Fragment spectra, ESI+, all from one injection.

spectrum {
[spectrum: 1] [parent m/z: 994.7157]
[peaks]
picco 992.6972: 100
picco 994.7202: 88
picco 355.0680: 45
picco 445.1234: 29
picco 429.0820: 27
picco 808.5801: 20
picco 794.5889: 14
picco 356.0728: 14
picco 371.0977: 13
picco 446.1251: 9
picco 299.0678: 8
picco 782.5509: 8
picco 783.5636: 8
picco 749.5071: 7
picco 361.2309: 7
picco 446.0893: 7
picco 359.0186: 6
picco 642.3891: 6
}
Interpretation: The ion is C54H101NNaO13+. Another ion of the same compound would help confirm this. Elutes at 684 s.

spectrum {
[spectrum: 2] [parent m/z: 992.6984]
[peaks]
picco 992.7030: 100 [C54H99NNaO13+ (precursor)]
picco 794.5972: 15 [C42H84NO12+]
picco 796.6016: 13 [C47H83NNaO7+]
picco 764.7723: 9
picco 282.2771: 8 [C18H36NO+]
picco 439.2534: 7 [C20H39O10+]
picco 647.5910: 7
picco 301.0579: 7
picco 327.1417: 7
picco 397.1473: 7
picco 415.1890: 7
picco 824.5497: 7
picco 311.1848: 6
picco 591.3160: 6 [C30H48NaO10+]
picco 813.0971: 6
picco 577.5258: 6 [C39H70NaO+]
picco 804.5560: 6 [C44H79NNaO10+]
picco 299.0560: 6
}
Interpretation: Likely the lipid Hex2Cer 42:3;O2 (C54H99NO13, [M+Na]+). Another ion of the same compound would help confirm this. (p = 0.78). Elutes at 685 s.

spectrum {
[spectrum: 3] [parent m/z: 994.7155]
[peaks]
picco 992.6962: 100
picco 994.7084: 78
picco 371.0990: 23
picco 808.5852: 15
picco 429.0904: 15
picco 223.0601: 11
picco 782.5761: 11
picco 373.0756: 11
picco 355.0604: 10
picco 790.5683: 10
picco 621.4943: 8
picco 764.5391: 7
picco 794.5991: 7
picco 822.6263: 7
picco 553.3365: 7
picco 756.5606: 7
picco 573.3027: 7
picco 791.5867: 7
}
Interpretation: Ion formula probably C54H101NNaO13+. Another ion of the same compound would help confirm this. Elutes at 686 s.

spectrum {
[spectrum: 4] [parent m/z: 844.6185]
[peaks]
picco 184.0737: 100
picco 789.5752: 22 [C47H82O7P+ (loss of C3H5N)]
picco 783.5235: 21
picco 844.6085: 21
picco 785.5291: 21
picco 842.5918: 17
picco 223.1070: 11 [C9H20O4P+]
picco 784.5215: 11
picco 783.5743: 11
picco 788.5575: 10 [C46H79NO7P+ (loss of C4H8)]
picco 788.6046: 9
picco 786.5357: 9 [C46H77NO7P+ (loss of C4H10)]
picco 164.9928: 8 [C4H6O5P+]
picco 787.5411: 7
picco 787.5828: 7
picco 123.0415: 6
picco 146.9819: 6
picco 115.1069: 5
}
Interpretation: Ion C50H87NO7P+, likely [M+H]+ of C50H86NO7P; structure open. This scan alone may not settle the call. (p = 0.71). Elutes at 689 s.

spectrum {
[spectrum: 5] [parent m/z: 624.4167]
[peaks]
picco 495.2645: 100 [C30H40O4P+]
picco 551.3286: 73 [C34H48O4P+ (loss of C4H11N)]
picco 439.2049: 39 [C26H32O4P+]
picco 607.3887: 31 [C38H56O4P+ (loss of NH3)]
picco 496.2683: 26
picco 383.1429: 15 [C22H24O4P+]
picco 552.3243: 12 [C33H47NO4P+ (loss of C5H12)]
picco 440.2009: 10 [C25H31NO4P+]
picco 553.3395: 10 [C34H50O4P+ (loss of C4H9N)]
picco 497.2645: 8
picco 608.3899: 7
picco 211.1009: 6
picco 181.0831: 5
picco 441.2000: 4
picco 363.1759: 4
picco 255.1212: 4
picco 459.3764: 4
picco 435.1971: 4
}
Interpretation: Ion formula probably C38H59NO4P+. (p = 0.64). Elutes at 697 s.
Chance of each structure for C38H55O4P [M+NH4]+: CC(C)(C)c1ccc(OP(=O)(Oc2ccc(C(C)(C)C)cc2C(C)(C)C)Oc2ccc(C(C)(C)C)cc2C(C)(C)C)cc1 (in silico) 0.17 | other 0.83

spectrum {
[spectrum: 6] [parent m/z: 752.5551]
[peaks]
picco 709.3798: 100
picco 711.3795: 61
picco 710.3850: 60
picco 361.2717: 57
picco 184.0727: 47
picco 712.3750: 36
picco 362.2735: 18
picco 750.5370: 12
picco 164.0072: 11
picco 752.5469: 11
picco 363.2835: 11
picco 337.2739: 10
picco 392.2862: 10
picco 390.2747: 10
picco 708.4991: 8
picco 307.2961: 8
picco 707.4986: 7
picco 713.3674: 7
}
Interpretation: Ion formula probably C43H79NO7P+. Some main peaks are unassigned, so the spectrum may be mixed. Elutes at 698 s.

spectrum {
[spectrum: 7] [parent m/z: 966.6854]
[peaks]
picco 966.6801: 100 [C54H96NO13+ (precursor)]
picco 628.6050: 63 [C42H78NO2+]
picco 952.6996: 40
picco 264.2689: 33 [C18H34N+]
picco 610.5858: 26 [C42H76NO+]
picco 629.6113: 16
picco 794.6034: 9 [C42H84NO12+]
picco 646.6144: 8 [C42H80NO3+]
picco 780.5511: 7 [C40H78NO13+]
picco 630.6279: 7
picco 790.6411: 7 [C44H88NO10+]
picco 795.8766: 7
picco 751.5236: 7 [C39H75O13+]
picco 195.0636: 7 [C10H11O4+]
picco 262.2519: 7 [C18H32N+]
picco 223.1987: 6
picco 321.2400: 6 [C20H33O3+]
picco 953.6898: 6
}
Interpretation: Likely the lipid Hex2Cer 42:5;O2 (C54H95NO13, [M+H]+). This scan alone may not settle the call. (p = 0.70). Elutes at 699 s.

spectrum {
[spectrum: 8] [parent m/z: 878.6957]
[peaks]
picco 184.0723: 100
picco 876.6802: 23
picco 878.6983: 22 [C52H97NO7P+ (precursor)]
picco 817.6078: 14
picco 808.5747: 8
picco 818.6121: 8
picco 809.5880: 7
picco 671.6298: 6
picco 819.6212: 6 [C49H88O7P+ (loss of C3H9N)]
picco 815.5829: 5
picco 811.5966: 4
picco 185.0737: 4
picco 184.9471: 3
picco 693.6277: 3
picco 749.5128: 3
picco 817.5438: 3
picco 816.5987: 3
picco 810.5881: 3
}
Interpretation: Ion C52H97NO7P+, likely [M+H]+ of C52H96NO7P; structure open. (p = 0.79). Elutes at 700 s.

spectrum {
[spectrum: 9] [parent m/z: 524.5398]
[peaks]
picco 268.2993: 100 [C18H38N+]
picco 269.3033: 24
picco 256.2623: 14 [C16H34NO+]
picco 506.5351: 9
picco 181.0853: 8
picco 275.1279: 7
picco 139.1098: 6
picco 287.3103: 5
picco 111.0442: 5
picco 265.1142: 5
picco 176.9655: 5
picco 204.1928: 5
picco 239.0822: 4
picco 251.1196: 4
picco 281.1019: 4
picco 391.2553: 4
picco 101.0970: 4 [C6H13O+]
picco 494.3078: 4
}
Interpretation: Ion C34H70NO2+, likely [M+H]+ of C34H69NO2; structure open. (p = 0.76). Elutes at 702 s.

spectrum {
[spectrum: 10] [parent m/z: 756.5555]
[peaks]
picco 184.0727: 100
picco 712.3816: 40
picco 711.3826: 15
picco 697.4751: 12 [C39H70O8P+ (loss of C3H9N)]
picco 713.3853: 9
picco 756.5496: 9 [C42H79NO8P+ (precursor)]
picco 146.9827: 7 [C4H4O4P+]
picco 614.5530: 7
picco 613.5477: 6
picco 307.3041: 4
picco 714.3887: 3
picco 339.2891: 3
picco 551.5214: 3
picco 754.5862: 3
picco 363.2870: 3
picco 361.1670: 2
picco 195.1002: 2
picco 361.2664: 2
}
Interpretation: Ion formula probably C42H79NO8P+. This scan alone may not settle the call. (p = 0.79). Elutes at 704 s.

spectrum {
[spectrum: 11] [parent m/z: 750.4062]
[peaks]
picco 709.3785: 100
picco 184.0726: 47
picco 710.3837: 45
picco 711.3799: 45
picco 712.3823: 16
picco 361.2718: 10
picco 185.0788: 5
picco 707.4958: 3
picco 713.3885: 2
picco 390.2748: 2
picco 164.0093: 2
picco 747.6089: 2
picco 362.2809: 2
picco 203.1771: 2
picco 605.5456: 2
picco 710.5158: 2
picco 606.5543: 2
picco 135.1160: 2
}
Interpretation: Formula candidates: C39H60NO13+ 0.15. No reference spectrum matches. Elutes at 704 s.

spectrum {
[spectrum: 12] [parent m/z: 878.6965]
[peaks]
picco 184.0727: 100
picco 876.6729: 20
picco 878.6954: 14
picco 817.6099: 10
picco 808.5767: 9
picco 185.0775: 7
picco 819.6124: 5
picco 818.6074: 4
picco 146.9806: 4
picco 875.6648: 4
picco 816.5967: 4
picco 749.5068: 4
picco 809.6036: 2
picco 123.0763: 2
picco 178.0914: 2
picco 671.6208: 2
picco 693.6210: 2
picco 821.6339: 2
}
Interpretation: Likely the lipid PC O-44:5 (C52H96NO7P, [M+H]+). This scan alone may not settle the call. (p = 0.71). Elutes at 705 s.

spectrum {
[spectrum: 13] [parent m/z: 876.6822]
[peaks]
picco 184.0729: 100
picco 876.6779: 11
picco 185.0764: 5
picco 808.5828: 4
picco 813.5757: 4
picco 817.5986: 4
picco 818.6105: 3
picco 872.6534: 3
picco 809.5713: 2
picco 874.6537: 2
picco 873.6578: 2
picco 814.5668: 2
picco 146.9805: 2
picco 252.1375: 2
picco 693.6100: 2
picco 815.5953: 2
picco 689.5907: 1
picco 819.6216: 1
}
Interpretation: Ion C52H95NO7P+, likely [M+H]+ of C52H94NO7P; structure open. (p = 0.84). Elutes at 706 s.

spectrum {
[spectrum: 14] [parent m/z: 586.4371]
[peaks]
picco 474.3132: 100 [C28H45NO3P+]
picco 530.3763: 33 [C32H53NO3P+ (loss of C4H8)]
picco 475.3170: 30
picco 418.2476: 26 [C24H37NO3P+]
picco 586.4382: 16 [C36H61NO3P+ (precursor)]
picco 531.3790: 15
picco 362.1897: 12 [C20H29NO3P+]
picco 419.2514: 10
picco 306.1228: 3
picco 282.1642: 3
picco 342.2160: 2
picco 123.0429: 2
picco 476.3158: 2
picco 250.0587: 2
picco 113.0973: 1
picco 283.1602: 1
picco 286.1532: 1
picco 363.2700: 1
}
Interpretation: Ion C36H61NO3P+, likely [M+H]+ of C36H60NO3P; structure open. (p = 0.82). Elutes at 713 s.
Chance of each structure for C36H60NO3P [M+H]+: CCCCN(CCCC)P(=O)(Oc1ccc(C(C)(C)C)cc1C(C)(C)C)Oc1ccc(C(C)(C)C)cc1C(C)(C)C (in silico) 0.11 | CC(C)(C)c1cc(C(C)(C)C)c(OP(N)(=O)Oc2c(C(C)(C)C)cc(C(C)(C)C)cc2C(C)(C)C)c(C(C)(C)C)c1 (in silico) 0.03 | other 0.86

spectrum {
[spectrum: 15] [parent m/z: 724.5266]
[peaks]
picco 184.0727: 100
picco 542.4894: 47 [C36H64NO2+]
picco 666.4831: 38 [C38H69NO6P+ (loss of C3H6O)]
picco 164.0061: 23
picco 681.4777: 21 [C39H70O7P+ (loss of C2H5N)]
picco 337.2731: 19 [C21H37O3+]
picco 361.2744: 17 [C23H37O3+]
picco 120.9680: 16 [C2H2O4P+]
picco 543.4882: 15
picco 441.2297: 15
picco 185.0762: 13
picco 667.4872: 13
picco 682.4915: 12
picco 146.9801: 12
picco 279.2706: 11
picco 339.2807: 8
picco 669.4857: 8 [C38H70O7P+ (loss of C3H5N)]
picco 668.4946: 7 [C38H71NO6P+ (loss of C3H4O)]
}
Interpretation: Ion formula probably C41H75NO7P+. Elutes at 713 s.

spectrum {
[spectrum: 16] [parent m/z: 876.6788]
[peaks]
picco 184.0724: 100
picco 876.6786: 18 [C52H95NO7P+ (precursor)]
picco 808.5895: 13
picco 874.6525: 11
picco 817.6105: 9 [C49H86O7P+ (loss of C3H9N)]
picco 873.6547: 7
picco 749.5004: 6
picco 146.9825: 5 [C4H4O4P+]
picco 818.6113: 5 [C48H85NO7P+ (loss of C4H10)]
picco 185.0731: 5
picco 872.6456: 5
picco 814.5777: 4
picco 671.6259: 4
picco 819.6273: 4
picco 815.5795: 3
picco 164.9891: 3
picco 816.5829: 3
picco 809.5982: 3
}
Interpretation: Ion C52H95NO7P+, likely [M+H]+ of C52H94NO7P; structure open. This scan alone may not settle the call. (p = 0.75). Elutes at 716 s.

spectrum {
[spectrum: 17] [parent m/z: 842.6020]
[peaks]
picco 184.0729: 100
picco 842.6044: 63 [C48H86NNaO7P+ (precursor)]
picco 783.5358: 45
picco 785.5406: 28 [C45H79NaO7P+ (loss of C3H7N)]
picco 784.5298: 26 [C44H76NNaO7P+ (loss of C4H10)]
picco 146.9800: 24
picco 659.5332: 20
picco 787.5648: 18
picco 839.6451: 11
picco 786.5464: 10
picco 386.1942: 9
picco 639.5605: 8
picco 696.6459: 8
picco 165.1045: 8
picco 781.4915: 7
picco 459.3362: 6
picco 599.4871: 6
picco 655.5657: 6
}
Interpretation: Ion formula probably C48H86NNaO7P+. Another ion of the same compound would help confirm this. (p = 0.90). Elutes at 716 s.

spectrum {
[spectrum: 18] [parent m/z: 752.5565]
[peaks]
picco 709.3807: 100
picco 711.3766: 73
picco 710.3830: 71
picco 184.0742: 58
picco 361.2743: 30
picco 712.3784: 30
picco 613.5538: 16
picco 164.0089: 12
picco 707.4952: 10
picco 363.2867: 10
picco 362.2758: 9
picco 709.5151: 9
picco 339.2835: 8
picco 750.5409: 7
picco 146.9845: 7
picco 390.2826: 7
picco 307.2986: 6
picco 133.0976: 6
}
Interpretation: The ion is C41H80NNaO7P+. Another ion of the same compound would help confirm this. Some main peaks are unassigned, so the spectrum may be mixed. Elutes at 718 s.

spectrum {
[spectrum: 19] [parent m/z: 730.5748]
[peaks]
picco 184.0729: 100
picco 339.2859: 30 [C21H39O3+]
picco 337.2745: 24 [C21H37O3+]
picco 338.2751: 9
picco 669.4831: 9
picco 340.3004: 9 [C24H38N+]
picco 307.2996: 9 [C21H39O+]
picco 728.5497: 8
picco 392.2901: 8
picco 390.2780: 7
picco 668.4764: 6
picco 591.5753: 5
picco 523.5143: 5
picco 151.1487: 4 [C11H19+]
picco 185.0751: 4
picco 137.0541: 3
picco 283.1586: 3
picco 670.5013: 3
}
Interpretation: Ion formula probably C41H81NO7P+. Elutes at 720 s.

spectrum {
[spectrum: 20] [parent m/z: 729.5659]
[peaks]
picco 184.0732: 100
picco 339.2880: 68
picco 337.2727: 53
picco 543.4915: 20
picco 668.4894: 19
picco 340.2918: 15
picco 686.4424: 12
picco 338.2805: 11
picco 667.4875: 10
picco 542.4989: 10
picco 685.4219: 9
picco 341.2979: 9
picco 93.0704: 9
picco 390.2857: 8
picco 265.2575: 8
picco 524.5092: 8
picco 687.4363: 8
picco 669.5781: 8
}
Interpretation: Ion formula probably C41H79NO7P+. What was isolated is the M+1 isotope of that ion. (p = 0.76). Elutes at 723 s.

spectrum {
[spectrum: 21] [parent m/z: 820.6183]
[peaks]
picco 184.0725: 100
picco 820.6144: 15 [C48H87NO7P+ (precursor)]
picco 185.0748: 8
picco 146.9802: 7
picco 763.5553: 7 [C45H80O7P+ (loss of C3H7N)]
picco 759.5202: 6
picco 818.5962: 5
picco 761.5305: 4
picco 757.5074: 4
picco 765.5821: 4 [C45H82O7P+ (loss of C3H5N)]
picco 764.5588: 4
picco 816.5831: 4
picco 817.5979: 3
picco 758.5164: 3
picco 617.5850: 2
picco 534.3918: 2
picco 635.5385: 2
picco 615.5712: 2
}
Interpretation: A weak lead: PC O-40:6, C48H86NO7P, [M+H]+. This scan alone may not settle the call. (p = 0.69). Elutes at 728 s.

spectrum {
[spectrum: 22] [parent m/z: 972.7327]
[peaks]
picco 628.5988: 100 [C42H78NO2+]
picco 264.2676: 81 [C18H34N+]
picco 630.6158: 80 [C42H80NO2+]
picco 631.6176: 40
picco 629.6029: 37
picco 610.5911: 29 [C42H76NO+]
picco 612.6033: 23 [C42H78NO+]
picco 954.7292: 19 [C54H100NO12+ (loss of H2O)]
picco 952.7080: 18
picco 265.2708: 18
picco 611.5930: 15 [C39H79O4+]
picco 632.6292: 14 [C42H82NO2+]
picco 955.7242: 12
picco 282.2847: 12
picco 953.6961: 9
picco 613.6024: 6
picco 969.7273: 6
picco 956.7480: 6
}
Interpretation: Ion C54H102NO13+, likely [M+H]+ of C54H101NO13; structure open. (p = 0.90). Elutes at 728 s.

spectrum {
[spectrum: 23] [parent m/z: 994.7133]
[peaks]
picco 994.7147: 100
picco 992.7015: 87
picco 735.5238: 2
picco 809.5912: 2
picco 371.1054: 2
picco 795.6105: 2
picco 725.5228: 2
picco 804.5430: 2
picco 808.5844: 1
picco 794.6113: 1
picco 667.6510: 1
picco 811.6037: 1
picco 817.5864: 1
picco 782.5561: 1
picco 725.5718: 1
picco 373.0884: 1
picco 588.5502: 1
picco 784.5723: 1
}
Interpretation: Ion formula probably C54H101NNaO13+. Another ion of the same compound would help confirm this. Elutes at 729 s.

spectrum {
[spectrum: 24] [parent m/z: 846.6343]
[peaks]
picco 184.0723: 100
picco 846.6314: 31 [C50H89NO7P+ (precursor)]
picco 789.5829: 17 [C47H82O7P+ (loss of C3H7N)]
picco 791.5838: 12
picco 787.5558: 11 [C47H80O7P+ (loss of C3H9N)]
picco 785.5521: 11
picco 146.9820: 11
picco 844.6118: 10
picco 185.0723: 8
picco 659.5162: 7 [C41H72O4P+]
picco 643.6145: 7
picco 788.5662: 6
picco 641.5809: 5
picco 661.5476: 5
picco 790.5782: 5 [C46H81NO7P+ (loss of C4H8)]
picco 640.5757: 5 [C39H79NO3P+]
picco 660.5399: 4
picco 788.6675: 4
}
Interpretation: Likely the lipid PC O-42:7 (C50H88NO7P, [M+H]+). This scan alone may not settle the call. (p = 0.72). Elutes at 734 s.

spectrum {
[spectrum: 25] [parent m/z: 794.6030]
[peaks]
picco 184.0727: 100
picco 794.5989: 19 [C46H85NO7P+ (precursor)]
picco 735.5297: 12 [C43H76O7P+ (loss of C3H9N)]
picco 737.5401: 7 [C43H78O7P+ (loss of C3H7N)]
picco 185.0761: 6
picco 146.9811: 6
picco 736.5376: 4
picco 589.5591: 4
picco 733.5120: 2
picco 606.5577: 2
picco 611.5391: 2
picco 591.5632: 1
picco 613.5454: 1
picco 792.5730: 1
picco 738.5412: 1
picco 734.4977: 1
picco 86.0949: 1
picco 607.5610: 1
}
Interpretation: A weak lead: PC O-38:5, C46H84NO7P, [M+H]+. This scan alone may not settle the call. (p = 0.66). Elutes at 735 s.

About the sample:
Organism or sample type: Homo sapiens
Instrument: maXis
Extract: ethyl acetate and methanol
Material: sputum
Method: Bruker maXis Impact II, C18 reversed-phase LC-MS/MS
Clinical group: cystic fibrosis
Title: Longitudinal CF Sputum Samples
Accession: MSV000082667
